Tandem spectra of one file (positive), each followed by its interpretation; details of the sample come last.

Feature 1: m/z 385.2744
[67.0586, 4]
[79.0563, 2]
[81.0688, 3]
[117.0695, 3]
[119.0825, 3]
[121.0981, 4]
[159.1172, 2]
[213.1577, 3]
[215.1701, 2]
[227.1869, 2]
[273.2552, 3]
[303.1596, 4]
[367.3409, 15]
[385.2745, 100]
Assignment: Ion formula probably C25H37O3+. RT = 5.3 min

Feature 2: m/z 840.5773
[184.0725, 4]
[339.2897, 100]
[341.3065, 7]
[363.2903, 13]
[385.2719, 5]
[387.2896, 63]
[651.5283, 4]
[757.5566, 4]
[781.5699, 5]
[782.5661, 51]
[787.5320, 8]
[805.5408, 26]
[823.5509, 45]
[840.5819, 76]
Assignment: Precursor loses NH3 to 823.5509, H2O + NH3 to 805.5408. RT = 5.7 min

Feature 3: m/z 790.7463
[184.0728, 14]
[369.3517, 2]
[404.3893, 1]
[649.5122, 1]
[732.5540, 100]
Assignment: Ion formula probably C54H96NO2+. Much of the strong signal is not assigned to this ion. RT = 6.0 min

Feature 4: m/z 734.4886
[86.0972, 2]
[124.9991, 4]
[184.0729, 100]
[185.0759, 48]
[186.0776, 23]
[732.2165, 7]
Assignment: Tentatively the lipid PS 32:2 (C38H70NO10P, [M+H]+). What was isolated is the M+2 isotope of that ion. RT = 6.1 min

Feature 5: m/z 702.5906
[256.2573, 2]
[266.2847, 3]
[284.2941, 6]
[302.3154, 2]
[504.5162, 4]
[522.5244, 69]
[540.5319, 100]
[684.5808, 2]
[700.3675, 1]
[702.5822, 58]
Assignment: Probably HexCer 34:0;O2, C40H79NO8, as [M+H]+. RT = 6.5 min.
Peak assignments: m/z 284.2941 C18H38NO+; m/z 504.5162 C34H66NO+; m/z 522.5244 C34H68NO2+; m/z 540.5319 C34H70NO3+; m/z 702.5822 C40H80NO8+ precursor

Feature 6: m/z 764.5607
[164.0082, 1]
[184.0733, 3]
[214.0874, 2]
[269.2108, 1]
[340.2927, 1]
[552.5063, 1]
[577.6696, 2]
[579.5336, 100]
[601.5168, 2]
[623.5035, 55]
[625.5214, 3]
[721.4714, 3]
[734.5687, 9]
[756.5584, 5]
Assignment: Tentatively the lipid PC O-34:3 (C42H80NO7P, [M+Na]+). Another ion of the same compound would help confirm this. RT = 6.5 min

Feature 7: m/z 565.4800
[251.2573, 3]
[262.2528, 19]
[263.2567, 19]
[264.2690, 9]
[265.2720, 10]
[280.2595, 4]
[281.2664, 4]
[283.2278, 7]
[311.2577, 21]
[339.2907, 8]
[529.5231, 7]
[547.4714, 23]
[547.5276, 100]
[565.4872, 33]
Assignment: Ion formula probably C35H65O5+. Much of the strong signal is not assigned to this ion. RT = 7.0 min

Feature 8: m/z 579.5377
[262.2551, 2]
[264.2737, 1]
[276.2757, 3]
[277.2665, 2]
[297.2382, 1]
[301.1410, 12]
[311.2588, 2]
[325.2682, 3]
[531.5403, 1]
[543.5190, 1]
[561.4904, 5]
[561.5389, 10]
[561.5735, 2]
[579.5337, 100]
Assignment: Unknown. RT = 7.3 min

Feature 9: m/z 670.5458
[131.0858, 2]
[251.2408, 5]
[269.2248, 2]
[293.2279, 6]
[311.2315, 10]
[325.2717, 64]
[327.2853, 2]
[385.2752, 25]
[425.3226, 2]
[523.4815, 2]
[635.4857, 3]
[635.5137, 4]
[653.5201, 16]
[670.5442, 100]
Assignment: Ion formula probably C42H72NO5+. This scan alone may not settle the call. RT = 7.3 min.
Peak assignments: m/z 325.2717 C20H37O3+; m/z 385.2752 C25H37O3+; m/z 670.5442 C42H72NO5+ precursor

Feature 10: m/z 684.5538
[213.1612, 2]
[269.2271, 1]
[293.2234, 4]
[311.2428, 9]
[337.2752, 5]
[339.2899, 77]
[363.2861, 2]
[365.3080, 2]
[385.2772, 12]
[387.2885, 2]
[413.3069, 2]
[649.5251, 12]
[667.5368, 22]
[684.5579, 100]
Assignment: Ion formula probably C43H74NO5+. This scan alone may not settle the call. RT = 7.4 min.
Peak assignments: m/z 339.2899 C21H39O3+; m/z 684.5579 C43H74NO5+ precursor

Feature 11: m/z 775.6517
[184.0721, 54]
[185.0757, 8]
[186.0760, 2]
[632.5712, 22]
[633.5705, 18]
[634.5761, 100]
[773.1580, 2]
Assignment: Ion formula probably C44H90N2O6P+. What was isolated is the M+2 isotope of that ion. RT = 7.5 min

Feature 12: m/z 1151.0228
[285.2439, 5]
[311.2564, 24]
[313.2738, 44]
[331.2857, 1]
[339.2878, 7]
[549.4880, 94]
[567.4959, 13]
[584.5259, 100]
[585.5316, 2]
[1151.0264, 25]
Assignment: Ion formula C70H136NO10+; adduct and structure open. Another ion of the same compound would help confirm this. Much of the strong signal is not assigned to this ion. RT = 7.5 min

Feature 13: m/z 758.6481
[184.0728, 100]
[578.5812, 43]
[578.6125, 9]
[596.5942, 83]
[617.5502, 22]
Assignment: Precursor loses C6H10O5 to 596.5942, C6H12O6 to 578.5812. RT = 7.6 min

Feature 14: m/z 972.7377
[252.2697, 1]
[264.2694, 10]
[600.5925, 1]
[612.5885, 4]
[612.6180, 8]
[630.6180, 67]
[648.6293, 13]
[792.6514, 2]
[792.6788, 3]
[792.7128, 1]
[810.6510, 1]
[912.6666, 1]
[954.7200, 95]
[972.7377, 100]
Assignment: Tentatively the lipid Hex2Cer 42:2;O2 (C54H101NO13, [M+H]+). RT = 7.7 min.
Peak assignments: m/z 264.2694 C18H34N+; m/z 612.5885 C38H78NO4+; m/z 630.6180 C42H80NO2+; m/z 648.6293 C42H82NO3+; m/z 954.7200 C54H100NO12+ (H2O lost); m/z 972.7377 C54H102NO13+ precursor

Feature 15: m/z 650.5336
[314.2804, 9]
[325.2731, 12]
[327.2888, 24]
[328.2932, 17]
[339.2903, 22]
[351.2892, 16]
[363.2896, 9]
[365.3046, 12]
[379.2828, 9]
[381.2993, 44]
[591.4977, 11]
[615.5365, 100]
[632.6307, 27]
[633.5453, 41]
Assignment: Ion formula probably C39H72NO6+. The call may need more than this one scan. RT = 7.9 min

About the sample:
Method: positive mode QTOF lipidomics
Run type: pooled QC
Dataset: Metabolomics Workbench ST000678 - GNPS - Functional genomics study on Non Alcoholic fatty liver disease (NAFLD)
Keywords: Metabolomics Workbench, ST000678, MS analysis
